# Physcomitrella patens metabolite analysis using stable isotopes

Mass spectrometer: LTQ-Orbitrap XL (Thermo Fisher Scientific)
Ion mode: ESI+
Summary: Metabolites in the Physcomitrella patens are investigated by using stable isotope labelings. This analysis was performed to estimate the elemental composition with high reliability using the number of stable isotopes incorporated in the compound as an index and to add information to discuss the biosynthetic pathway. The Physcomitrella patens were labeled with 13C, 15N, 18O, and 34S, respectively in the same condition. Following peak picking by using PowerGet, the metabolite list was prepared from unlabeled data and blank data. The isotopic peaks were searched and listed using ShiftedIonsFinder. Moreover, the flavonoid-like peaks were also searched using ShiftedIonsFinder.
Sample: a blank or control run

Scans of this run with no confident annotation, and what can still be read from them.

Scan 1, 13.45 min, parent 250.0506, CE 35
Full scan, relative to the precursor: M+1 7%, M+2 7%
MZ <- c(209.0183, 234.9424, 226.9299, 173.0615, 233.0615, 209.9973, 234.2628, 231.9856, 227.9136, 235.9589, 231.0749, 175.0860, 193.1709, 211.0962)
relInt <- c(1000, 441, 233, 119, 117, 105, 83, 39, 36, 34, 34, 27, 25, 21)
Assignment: Reads as inorganic or metal-containing ion. A better scan would help confirm this.

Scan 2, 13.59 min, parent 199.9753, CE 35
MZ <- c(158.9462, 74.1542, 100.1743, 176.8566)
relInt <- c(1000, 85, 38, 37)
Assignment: Reads as inorganic or metal-containing ion. A better scan would help confirm this. The spectrum may be mixed.

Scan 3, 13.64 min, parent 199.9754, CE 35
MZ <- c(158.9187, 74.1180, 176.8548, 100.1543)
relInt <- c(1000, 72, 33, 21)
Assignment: Reads as inorganic or metal-containing ion. A better scan would help confirm this. The spectrum may be mixed.

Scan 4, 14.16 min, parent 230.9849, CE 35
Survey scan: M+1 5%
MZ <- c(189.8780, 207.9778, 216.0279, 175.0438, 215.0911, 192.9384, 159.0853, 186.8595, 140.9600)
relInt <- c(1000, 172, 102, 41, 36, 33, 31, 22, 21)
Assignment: Reads as inorganic or metal-containing ion.

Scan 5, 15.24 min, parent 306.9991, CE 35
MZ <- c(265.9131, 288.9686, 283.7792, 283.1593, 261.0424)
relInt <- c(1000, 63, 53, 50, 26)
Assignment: Reads as inorganic or metal-containing ion.

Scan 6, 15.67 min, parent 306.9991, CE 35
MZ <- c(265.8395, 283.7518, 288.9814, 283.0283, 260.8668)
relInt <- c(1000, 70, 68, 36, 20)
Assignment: Reads as inorganic or metal-containing ion.

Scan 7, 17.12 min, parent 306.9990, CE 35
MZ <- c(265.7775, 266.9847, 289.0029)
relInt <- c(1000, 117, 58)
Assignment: Reads as inorganic or metal-containing ion.

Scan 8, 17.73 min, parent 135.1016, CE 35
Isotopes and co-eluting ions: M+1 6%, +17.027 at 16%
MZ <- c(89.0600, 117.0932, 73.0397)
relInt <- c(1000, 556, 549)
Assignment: Likely 2-(2-Ethoxyethoxy)ethanol, CCOCCOCCO (C6H14O3, [M+H]+).

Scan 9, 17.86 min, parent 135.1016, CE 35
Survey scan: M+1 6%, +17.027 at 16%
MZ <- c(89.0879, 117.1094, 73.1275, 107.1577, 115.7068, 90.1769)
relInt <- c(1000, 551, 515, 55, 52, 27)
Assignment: The ion is C6H15O3+. A better scan would help confirm this. Some main peaks are unassigned, so the spectrum may be mixed.

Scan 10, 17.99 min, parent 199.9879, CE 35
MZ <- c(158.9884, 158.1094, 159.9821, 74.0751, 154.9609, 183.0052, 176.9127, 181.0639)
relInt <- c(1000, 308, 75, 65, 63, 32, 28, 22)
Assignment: Reads as inorganic or metal-containing ion. A better scan would help confirm this. The spectrum may be mixed.

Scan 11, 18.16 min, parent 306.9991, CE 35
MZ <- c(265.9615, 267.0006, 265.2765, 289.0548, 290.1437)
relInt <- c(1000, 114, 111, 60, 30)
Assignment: Reads as inorganic or metal-containing ion.

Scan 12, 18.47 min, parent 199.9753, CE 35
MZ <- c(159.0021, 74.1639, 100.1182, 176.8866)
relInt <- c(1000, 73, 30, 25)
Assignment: Reads as inorganic or metal-containing ion. A better scan would help confirm this. The spectrum may be mixed.

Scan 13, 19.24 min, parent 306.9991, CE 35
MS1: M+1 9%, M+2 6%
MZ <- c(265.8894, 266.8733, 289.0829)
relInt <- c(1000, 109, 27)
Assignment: Reads as inorganic or metal-containing ion.

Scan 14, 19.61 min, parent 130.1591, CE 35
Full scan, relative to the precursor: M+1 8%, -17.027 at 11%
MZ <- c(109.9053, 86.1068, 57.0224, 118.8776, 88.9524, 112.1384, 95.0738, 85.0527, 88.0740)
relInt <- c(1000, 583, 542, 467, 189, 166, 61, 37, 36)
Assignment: Tentative composition C8H20N+. Some main peaks are unassigned, so the spectrum may be mixed.

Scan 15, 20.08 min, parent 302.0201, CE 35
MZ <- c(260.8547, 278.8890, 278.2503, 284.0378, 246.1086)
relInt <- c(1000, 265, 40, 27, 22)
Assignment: Reads as inorganic or metal-containing ion.

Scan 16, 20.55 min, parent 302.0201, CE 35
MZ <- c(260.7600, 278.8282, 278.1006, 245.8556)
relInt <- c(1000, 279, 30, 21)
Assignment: Reads as inorganic or metal-containing ion.

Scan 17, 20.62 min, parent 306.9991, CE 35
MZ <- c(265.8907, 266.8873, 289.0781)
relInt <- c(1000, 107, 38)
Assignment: Reads as inorganic or metal-containing ion.

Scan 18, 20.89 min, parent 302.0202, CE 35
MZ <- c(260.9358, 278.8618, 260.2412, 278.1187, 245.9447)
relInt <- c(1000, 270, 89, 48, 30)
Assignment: Reads as inorganic or metal-containing ion.

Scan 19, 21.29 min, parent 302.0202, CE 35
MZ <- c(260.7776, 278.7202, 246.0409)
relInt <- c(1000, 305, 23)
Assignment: Reads as inorganic or metal-containing ion.

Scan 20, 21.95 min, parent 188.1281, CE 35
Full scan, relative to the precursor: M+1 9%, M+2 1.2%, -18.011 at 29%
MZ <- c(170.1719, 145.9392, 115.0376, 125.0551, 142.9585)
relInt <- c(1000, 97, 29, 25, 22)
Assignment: Tentative composition C9H18NO3+. A better scan would help confirm this. Some main peaks are unassigned, so the spectrum may be mixed.

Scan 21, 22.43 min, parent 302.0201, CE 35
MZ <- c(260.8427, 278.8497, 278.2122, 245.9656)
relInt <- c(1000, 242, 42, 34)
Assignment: Reads as inorganic or metal-containing ion.

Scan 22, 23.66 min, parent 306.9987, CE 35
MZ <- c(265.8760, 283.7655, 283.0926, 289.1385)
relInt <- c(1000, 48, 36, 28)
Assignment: Reads as inorganic or metal-containing ion.

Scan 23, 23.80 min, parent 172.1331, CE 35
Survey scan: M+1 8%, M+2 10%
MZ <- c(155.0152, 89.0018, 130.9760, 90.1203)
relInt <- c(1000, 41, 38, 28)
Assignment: Tentative composition C9H18NO2+. A better scan would help confirm this. Some main peaks are unassigned, so the spectrum may be mixed.

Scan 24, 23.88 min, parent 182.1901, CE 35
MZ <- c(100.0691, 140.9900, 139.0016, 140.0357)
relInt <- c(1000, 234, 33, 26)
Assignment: Tentative composition C12H24N+. Some main peaks are unassigned, so the spectrum may be mixed. The spectrum may be mixed.

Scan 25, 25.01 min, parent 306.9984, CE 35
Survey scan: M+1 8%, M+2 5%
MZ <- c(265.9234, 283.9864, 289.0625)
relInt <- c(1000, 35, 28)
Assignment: Reads as inorganic or metal-containing ion.

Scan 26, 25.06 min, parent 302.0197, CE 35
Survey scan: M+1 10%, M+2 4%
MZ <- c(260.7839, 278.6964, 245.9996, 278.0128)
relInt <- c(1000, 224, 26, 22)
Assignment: Reads as inorganic or metal-containing ion.

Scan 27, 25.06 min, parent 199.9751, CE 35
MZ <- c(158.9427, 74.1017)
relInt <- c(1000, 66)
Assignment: Reads as inorganic or metal-containing ion. A better scan would help confirm this. The spectrum may be mixed.

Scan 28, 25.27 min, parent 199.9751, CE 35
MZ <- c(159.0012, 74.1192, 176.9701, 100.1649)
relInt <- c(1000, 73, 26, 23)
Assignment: Reads as inorganic or metal-containing ion. A better scan would help confirm this. The spectrum may be mixed.

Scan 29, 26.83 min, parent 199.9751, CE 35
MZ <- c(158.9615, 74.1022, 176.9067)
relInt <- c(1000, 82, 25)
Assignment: Reads as inorganic or metal-containing ion. A better scan would help confirm this. The spectrum may be mixed.
